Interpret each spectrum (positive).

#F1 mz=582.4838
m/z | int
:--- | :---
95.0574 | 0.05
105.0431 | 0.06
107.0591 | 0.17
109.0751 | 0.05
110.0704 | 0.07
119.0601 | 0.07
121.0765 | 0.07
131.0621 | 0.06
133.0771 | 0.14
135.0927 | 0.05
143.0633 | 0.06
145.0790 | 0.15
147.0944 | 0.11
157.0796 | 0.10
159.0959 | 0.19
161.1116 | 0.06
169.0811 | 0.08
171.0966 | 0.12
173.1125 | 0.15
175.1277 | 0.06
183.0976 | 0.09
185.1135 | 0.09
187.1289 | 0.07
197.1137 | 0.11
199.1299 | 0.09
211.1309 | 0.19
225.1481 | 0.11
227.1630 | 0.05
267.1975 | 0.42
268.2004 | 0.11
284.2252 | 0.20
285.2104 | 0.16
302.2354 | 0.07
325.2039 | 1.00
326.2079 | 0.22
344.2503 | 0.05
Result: Fragments with one fitting formula: 119.0601 C7H7N2+. Eluted at 9.9 min.

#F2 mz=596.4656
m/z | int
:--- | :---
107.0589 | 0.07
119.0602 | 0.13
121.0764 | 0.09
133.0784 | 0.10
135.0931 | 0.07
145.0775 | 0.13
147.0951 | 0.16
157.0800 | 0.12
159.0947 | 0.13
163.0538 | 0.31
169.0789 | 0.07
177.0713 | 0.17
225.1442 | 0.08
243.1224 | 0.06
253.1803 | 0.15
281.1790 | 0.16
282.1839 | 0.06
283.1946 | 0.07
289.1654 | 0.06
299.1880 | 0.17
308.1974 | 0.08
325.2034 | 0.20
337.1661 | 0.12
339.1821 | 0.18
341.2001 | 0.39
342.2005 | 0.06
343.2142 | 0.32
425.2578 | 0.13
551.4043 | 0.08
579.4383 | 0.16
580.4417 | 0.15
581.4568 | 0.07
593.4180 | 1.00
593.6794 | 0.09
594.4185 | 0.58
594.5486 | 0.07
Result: Precursor loses NH3 to 579.4383. Fragments with one fitting formula: 119.0602 C7H7N2+. Eluted at 9.7 min.

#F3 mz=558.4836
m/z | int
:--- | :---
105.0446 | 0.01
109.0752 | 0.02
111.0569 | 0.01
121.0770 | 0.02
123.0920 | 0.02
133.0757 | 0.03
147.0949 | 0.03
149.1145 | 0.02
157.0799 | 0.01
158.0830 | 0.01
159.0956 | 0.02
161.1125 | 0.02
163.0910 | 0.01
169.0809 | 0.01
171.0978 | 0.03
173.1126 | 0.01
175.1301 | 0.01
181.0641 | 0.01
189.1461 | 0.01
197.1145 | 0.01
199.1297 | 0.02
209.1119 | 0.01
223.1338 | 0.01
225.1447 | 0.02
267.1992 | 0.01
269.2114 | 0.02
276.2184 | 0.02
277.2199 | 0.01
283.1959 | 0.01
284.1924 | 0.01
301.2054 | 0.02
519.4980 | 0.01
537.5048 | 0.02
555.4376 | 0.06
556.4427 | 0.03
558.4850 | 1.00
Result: Fragments with one fitting formula: 123.0920 C7H11N2+, 105.0446 C6H5N2+. Eluted at 10.2 min.

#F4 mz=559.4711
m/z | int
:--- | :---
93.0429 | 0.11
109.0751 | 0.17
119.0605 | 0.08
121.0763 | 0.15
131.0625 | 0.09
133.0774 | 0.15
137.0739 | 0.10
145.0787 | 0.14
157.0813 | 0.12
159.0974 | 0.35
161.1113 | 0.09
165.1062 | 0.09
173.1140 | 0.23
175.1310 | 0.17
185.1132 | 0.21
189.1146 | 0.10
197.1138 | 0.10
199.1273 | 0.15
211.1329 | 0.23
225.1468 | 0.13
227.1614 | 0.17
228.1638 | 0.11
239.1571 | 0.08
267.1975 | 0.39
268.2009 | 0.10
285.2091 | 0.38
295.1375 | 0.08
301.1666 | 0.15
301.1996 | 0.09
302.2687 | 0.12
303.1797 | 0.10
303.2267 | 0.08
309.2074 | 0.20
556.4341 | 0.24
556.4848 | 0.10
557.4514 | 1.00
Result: Fragments with one fitting formula: 119.0605 C7H7N2+. Eluted at 10.4 min.

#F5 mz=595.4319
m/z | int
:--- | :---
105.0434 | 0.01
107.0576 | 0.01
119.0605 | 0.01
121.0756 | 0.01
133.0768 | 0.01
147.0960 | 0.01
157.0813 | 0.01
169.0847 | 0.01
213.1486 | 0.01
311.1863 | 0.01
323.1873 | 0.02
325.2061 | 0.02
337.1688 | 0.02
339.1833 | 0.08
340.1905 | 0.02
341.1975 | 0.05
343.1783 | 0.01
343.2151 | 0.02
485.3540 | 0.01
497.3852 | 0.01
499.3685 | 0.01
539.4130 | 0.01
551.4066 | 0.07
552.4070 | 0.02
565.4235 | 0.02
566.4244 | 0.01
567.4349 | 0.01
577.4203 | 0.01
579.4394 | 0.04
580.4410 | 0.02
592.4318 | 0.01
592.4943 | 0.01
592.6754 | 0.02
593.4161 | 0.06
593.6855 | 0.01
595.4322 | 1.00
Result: Precursor loses H2O to 577.4203. Fragments with one fitting formula: 119.0605 C7H7N2+. Eluted at 9.8 min.

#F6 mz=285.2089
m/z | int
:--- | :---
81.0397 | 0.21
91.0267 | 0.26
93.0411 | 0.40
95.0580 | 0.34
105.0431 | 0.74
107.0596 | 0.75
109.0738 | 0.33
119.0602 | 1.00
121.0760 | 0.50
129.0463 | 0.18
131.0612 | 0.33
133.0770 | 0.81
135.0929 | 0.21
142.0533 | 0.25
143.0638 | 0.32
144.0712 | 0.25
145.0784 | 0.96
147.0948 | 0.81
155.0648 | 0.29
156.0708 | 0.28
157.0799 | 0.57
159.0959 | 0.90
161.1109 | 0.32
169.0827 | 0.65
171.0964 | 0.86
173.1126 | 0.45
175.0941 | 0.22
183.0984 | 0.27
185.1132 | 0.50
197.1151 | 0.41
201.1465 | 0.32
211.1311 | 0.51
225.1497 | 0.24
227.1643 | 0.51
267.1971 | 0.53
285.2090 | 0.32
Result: Precursor loses H2O to 267.1971. Fragments with one fitting formula: 119.0602 C7H7N2+. Eluted at 10.1 min.

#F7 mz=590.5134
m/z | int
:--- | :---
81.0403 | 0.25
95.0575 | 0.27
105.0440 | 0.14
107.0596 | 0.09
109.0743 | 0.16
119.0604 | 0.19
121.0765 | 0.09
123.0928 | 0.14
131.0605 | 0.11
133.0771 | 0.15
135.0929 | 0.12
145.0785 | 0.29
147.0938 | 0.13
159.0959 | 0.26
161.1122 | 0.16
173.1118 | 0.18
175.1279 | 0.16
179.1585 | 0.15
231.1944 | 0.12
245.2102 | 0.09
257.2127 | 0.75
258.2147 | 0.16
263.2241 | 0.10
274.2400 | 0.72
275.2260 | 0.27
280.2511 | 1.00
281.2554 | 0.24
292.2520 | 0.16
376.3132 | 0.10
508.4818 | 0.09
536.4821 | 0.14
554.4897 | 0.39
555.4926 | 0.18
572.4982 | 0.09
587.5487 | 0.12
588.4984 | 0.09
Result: Precursor loses 2 H2O to 554.4897, 3 H2O to 536.4821. Fragments with one fitting formula: 119.0604 C7H7N2+. Eluted at 10.0 min.

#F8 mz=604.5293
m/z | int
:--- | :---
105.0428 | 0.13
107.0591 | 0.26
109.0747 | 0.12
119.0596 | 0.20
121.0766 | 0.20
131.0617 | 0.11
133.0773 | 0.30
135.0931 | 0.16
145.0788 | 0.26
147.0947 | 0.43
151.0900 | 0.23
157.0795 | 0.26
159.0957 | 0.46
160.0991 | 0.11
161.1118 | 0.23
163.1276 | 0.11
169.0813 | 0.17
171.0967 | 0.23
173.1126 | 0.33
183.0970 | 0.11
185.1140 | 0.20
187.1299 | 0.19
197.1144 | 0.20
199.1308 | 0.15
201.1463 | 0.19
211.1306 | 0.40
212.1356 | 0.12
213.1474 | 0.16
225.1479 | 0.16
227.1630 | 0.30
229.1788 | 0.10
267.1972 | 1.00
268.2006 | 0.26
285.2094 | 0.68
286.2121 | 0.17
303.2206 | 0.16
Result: No annotation. Eluted at 10.1 min.

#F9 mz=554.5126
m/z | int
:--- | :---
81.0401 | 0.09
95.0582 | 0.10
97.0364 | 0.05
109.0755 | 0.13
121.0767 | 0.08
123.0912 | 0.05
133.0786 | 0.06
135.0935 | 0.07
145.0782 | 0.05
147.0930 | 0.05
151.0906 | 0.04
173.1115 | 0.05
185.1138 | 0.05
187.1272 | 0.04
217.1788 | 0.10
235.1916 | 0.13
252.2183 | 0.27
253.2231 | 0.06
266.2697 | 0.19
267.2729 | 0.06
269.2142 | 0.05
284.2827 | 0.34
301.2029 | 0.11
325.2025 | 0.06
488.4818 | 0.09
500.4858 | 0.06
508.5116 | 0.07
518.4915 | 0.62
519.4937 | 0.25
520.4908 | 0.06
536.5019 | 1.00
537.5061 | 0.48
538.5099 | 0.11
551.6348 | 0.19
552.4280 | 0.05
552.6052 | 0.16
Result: Precursor loses H2O to 536.5019, 2 H2O to 518.4915. Fragments with one fitting formula: 109.0755 C6H9N2+. Eluted at 10.2 min.

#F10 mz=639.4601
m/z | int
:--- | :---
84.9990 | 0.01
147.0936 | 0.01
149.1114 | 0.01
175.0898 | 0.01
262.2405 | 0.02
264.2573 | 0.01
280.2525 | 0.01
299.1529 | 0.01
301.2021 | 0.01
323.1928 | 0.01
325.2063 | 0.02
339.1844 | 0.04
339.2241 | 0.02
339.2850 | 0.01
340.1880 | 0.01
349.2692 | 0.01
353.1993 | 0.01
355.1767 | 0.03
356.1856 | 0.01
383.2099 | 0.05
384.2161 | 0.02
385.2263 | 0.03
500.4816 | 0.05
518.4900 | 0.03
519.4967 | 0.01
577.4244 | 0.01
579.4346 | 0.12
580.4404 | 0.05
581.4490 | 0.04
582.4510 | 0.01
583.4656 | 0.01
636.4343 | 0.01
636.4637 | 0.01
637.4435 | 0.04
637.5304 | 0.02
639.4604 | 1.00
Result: Tentative composition C38H64NaO6+. Eluted at 10.0 min.

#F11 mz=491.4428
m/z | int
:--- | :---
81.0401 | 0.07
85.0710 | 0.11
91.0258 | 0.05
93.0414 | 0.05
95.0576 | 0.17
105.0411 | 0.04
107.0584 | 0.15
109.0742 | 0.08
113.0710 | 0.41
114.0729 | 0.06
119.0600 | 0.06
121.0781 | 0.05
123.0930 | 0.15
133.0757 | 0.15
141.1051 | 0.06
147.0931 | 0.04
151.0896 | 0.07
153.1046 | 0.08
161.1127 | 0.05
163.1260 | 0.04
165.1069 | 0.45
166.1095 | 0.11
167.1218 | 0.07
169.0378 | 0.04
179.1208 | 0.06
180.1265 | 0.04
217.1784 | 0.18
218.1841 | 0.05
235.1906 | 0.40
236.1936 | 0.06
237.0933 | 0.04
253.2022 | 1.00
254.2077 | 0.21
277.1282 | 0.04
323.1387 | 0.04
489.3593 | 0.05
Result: Fragments with one fitting formula: 119.0600 C7H7N2+, 113.0710 C5H9N2O+. Eluted at 10.8 min.

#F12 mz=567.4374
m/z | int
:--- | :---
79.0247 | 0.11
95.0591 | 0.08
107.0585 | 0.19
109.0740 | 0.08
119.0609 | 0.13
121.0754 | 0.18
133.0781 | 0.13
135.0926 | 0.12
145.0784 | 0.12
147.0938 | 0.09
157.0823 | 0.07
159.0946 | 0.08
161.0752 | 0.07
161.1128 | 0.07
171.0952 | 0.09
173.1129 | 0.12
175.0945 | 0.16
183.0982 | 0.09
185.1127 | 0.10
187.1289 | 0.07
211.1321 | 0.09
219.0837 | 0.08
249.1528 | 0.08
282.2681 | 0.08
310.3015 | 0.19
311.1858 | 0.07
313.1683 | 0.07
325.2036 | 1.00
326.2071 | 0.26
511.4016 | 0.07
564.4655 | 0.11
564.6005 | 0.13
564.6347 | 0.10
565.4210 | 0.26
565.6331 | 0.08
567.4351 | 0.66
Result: Fragments with one fitting formula: 119.0609 C7H7N2+. Eluted at 9.8 min.

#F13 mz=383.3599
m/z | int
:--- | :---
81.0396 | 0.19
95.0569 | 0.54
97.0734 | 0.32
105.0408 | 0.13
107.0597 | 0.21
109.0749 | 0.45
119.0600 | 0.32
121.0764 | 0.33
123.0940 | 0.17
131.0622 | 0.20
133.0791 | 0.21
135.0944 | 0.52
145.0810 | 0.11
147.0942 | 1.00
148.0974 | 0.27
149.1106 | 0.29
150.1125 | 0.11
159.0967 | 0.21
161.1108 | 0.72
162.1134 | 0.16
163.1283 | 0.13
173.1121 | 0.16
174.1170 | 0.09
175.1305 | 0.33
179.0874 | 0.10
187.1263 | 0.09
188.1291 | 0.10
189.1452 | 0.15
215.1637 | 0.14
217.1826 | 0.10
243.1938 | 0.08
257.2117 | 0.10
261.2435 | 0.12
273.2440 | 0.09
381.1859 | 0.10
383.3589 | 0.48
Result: Fragments with one fitting formula: 119.0600 C7H7N2+. Eluted at 10.5 min.

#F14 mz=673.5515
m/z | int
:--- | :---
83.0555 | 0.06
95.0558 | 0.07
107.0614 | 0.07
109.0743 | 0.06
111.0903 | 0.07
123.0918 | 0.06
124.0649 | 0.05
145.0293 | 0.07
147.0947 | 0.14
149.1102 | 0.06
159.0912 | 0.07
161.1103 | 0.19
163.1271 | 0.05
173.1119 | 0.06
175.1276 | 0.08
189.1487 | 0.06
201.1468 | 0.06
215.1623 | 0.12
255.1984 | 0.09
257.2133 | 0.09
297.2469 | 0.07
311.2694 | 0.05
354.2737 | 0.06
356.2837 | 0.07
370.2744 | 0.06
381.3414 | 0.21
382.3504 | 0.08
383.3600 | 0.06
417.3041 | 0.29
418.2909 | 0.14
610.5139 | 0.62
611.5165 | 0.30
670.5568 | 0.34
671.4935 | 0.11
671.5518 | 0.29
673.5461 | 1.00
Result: Fragments with one fitting formula: 123.0918 C7H11N2+. Eluted at 10.5 min.

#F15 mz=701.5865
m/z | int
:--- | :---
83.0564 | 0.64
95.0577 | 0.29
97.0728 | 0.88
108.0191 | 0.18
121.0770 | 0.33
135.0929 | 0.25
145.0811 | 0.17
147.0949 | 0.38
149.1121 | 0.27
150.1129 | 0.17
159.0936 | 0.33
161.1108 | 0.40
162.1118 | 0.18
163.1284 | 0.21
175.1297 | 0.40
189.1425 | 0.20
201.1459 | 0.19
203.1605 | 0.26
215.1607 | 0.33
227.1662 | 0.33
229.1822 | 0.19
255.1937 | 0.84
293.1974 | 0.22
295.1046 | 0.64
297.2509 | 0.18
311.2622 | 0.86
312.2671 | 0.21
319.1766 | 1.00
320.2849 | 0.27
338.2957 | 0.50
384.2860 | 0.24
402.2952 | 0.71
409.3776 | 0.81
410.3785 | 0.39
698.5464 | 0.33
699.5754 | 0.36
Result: Fragments with one fitting formula: 150.1129 C6H16NO3+, 108.0191 C4H2N3O+. Eluted at 10.6 min.

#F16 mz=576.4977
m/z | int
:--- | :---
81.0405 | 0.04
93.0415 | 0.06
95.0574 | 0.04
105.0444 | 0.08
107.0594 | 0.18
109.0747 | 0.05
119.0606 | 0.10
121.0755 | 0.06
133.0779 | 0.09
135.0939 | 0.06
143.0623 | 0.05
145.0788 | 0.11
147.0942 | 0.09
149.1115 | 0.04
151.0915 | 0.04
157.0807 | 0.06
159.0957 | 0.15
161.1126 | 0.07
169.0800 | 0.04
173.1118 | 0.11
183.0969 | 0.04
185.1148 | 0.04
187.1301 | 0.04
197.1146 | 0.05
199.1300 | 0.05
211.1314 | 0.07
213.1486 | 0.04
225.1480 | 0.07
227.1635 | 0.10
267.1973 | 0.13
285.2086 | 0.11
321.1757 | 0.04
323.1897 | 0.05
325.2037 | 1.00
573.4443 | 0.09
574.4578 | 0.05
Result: Fragments with one fitting formula: 119.0606 C7H7N2+, 105.0444 C6H5N2+. Eluted at 10.1 min.

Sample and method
Organism: Sarcophyton glaucum
Instrument: maXis
Preparation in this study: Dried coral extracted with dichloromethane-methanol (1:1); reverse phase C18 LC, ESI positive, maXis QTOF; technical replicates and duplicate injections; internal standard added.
Study design: Crude extracts of Sarcophyton soft corals collected around Palau were profiled by LC-MS/MS to explore cembranoid diterpene chemistry. Samples cover two species and genetic clades from several reef sites, alongside reference cembranoid standards and blanks.
Sample: strain: S. glaucum clade D; latitude and longitude as deposited: 7.08 N, 134.26 E; method: C18 reverse phase, ESI positive, maXis; setting: Turtle Cove; extract: dichloromethane-methanol (1:1); material: soft coral crude extract
Title: Sarcophyton coral samples from Palau
Tags: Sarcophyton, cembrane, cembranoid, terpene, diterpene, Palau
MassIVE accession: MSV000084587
